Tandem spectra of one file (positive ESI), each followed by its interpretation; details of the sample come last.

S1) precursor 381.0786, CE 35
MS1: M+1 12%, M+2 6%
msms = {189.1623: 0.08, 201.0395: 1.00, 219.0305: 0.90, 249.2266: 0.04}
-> Reads as inorganic or metal-containing ion. This scan alone may not settle the call. Estimated probability 0.78. RT 13.4 min.

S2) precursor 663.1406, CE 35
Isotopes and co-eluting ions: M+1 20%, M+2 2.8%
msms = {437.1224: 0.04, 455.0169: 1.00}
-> Tentative formulas, best first: C23H33N2NaO17P+ (score 0.13, explains 100%). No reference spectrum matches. RT 15.5 min.

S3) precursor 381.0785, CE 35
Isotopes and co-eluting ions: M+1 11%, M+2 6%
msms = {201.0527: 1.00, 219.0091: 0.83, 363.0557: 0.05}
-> Reads as inorganic or metal-containing ion. This scan alone may not settle the call. Estimated probability 0.78. RT 13.2 min.

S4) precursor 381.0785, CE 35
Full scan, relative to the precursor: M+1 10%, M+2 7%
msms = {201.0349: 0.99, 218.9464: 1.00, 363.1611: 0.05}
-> Reads as inorganic or metal-containing ion. This scan alone may not settle the call. Estimated probability 0.78. RT 13.4 min.

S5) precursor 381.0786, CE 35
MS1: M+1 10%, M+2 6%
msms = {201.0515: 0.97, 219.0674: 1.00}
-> Reads as inorganic or metal-containing ion. This scan alone may not settle the call. Estimated probability 0.78. RT 13.1 min.

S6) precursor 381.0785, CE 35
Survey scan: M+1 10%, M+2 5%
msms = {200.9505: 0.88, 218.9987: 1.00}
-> Reads as inorganic or metal-containing ion. This scan alone may not settle the call. Estimated probability 0.78. RT 13.3 min.

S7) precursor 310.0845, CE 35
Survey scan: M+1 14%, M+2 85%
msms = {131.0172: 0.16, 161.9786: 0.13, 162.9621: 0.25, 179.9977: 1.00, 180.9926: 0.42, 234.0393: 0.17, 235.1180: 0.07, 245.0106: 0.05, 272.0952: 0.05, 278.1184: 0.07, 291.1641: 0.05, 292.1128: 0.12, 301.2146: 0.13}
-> Tentative formulas, best first: C14H17NO5P+ (score 0.23, explains 35%). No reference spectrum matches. RT 14.0 min.

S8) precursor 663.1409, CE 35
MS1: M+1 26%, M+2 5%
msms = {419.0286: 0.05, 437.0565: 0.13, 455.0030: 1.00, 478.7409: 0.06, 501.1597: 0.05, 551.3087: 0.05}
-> Tentative formulas, best first: C18H37N2O20P2+ (score 0.08, explains 62%). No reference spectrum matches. RT 15.2 min.

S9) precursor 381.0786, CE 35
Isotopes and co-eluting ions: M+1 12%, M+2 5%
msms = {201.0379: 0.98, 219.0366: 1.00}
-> Reads as inorganic or metal-containing ion. This scan alone may not settle the call. Estimated probability 0.78. RT 13.3 min.

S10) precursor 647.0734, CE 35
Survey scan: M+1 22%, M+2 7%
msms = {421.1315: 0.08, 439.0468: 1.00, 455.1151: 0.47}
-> Tentative formulas, best first: C25H27O16S2+ (score 0.15, explains 95%). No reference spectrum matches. RT 15.1 min.

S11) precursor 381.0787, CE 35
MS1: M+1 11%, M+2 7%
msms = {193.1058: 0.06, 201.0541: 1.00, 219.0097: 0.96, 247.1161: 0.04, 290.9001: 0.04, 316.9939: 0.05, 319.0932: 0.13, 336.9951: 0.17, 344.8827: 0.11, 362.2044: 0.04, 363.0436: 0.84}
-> Tentative formulas, best first: C12H17N2O12+ (score 0.11, explains 45%); C13H21N2O7S2+ (score 0.08, explains 45%). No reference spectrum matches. RT 15.4 min.

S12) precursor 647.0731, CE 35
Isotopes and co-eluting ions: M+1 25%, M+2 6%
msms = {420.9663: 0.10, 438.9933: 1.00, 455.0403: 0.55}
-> Tentative formulas, best first: C16H29N2O21P2+ (score 0.11, explains 100%). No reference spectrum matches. RT 14.9 min.

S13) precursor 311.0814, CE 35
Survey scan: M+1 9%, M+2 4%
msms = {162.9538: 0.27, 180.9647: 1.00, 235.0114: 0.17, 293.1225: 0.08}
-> Tentative formulas, best first: C17H15ClF3+ (score 0.23, explains 58%). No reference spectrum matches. RT 13.9 min.

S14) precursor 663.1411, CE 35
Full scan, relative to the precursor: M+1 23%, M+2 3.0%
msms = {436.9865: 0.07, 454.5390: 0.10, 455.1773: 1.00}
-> Tentative formulas, best first: C23H33N2NaO17P+ (score 0.11, explains 78%). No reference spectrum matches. RT 15.5 min.

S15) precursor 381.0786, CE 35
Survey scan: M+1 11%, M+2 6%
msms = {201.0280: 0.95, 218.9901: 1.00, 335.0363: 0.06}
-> Reads as inorganic or metal-containing ion. This scan alone may not settle the call. Estimated probability 0.78. RT 13.3 min.

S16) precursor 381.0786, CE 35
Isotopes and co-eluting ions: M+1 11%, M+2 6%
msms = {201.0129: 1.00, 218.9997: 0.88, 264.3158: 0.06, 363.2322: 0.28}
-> Tentative formulas, best first: C13H21N2O7S2+ (score 0.14, explains 45%). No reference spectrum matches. RT 13.6 min.

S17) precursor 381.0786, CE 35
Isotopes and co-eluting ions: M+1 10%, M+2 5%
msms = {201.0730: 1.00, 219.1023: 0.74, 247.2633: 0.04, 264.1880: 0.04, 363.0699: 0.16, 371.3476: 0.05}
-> Tentative formulas, best first: C15H18NaO10+ (score 0.70, explains 54%); C21H17O5S+ (score 0.29, explains 54%). The first would be C15H18O10 as [M+Na]+. Under C15H18NaO10+: assigned ions: 363.0699 C15H16NaO9+, 219.1023 C13H15O3+, 201.0730 C7H14NaO5+. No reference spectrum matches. RT 13.7 min.

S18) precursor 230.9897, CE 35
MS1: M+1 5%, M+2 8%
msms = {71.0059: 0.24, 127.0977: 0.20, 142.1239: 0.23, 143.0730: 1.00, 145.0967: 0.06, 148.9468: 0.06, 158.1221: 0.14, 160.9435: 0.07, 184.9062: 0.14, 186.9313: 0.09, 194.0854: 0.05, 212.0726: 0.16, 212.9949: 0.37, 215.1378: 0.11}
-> No formula scored well. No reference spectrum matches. RT 15.2 min.

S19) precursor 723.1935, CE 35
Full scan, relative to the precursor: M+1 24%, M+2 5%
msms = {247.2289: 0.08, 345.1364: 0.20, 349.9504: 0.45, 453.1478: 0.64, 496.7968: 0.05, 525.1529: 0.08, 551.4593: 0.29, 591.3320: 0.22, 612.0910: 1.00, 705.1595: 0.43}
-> Tentative formulas, best first: C24H39N2O23+ (score 0.12, explains 77%). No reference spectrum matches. RT 13.7 min.

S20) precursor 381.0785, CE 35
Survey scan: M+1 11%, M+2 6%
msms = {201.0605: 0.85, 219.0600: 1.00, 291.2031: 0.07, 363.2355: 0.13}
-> Reads as inorganic or metal-containing ion. This scan alone may not settle the call. Estimated probability 0.78. RT 13.4 min.

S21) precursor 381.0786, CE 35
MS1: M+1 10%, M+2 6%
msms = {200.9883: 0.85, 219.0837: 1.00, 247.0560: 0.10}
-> Reads as inorganic or metal-containing ion. This scan alone may not settle the call. Estimated probability 0.78. RT 13.3 min.

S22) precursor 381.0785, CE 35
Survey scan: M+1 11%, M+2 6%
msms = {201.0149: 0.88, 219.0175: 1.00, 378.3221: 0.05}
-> Reads as inorganic or metal-containing ion. This scan alone may not settle the call. Estimated probability 0.78. RT 13.2 min.

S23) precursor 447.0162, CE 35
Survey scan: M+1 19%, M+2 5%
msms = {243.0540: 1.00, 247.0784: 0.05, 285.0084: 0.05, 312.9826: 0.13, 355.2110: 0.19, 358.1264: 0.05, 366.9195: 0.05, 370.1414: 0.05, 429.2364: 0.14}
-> Tentative formulas, best first: C15H15N2O10S2+ (score 0.38, explains 46%). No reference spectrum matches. RT 14.3 min.

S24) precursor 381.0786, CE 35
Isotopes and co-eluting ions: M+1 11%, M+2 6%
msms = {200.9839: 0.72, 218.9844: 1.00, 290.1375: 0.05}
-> Reads as inorganic or metal-containing ion. Estimated probability 0.65. RT 12.8 min.

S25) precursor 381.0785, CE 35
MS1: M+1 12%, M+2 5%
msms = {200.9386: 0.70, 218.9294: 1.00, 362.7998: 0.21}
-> Reads as inorganic or metal-containing ion. Estimated probability 0.65. RT 13.5 min.

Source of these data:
Listed for the study as a whole: Petroselinum crispum, blank sample
MS platform: LTQ-FT (Thermo Fisher Scientific)
Sample: treatment: cultivation shelf grown, 15N labeled; tissue: shoot; cultivar: Paramount
Dataset: LC-MS analysis of parsley
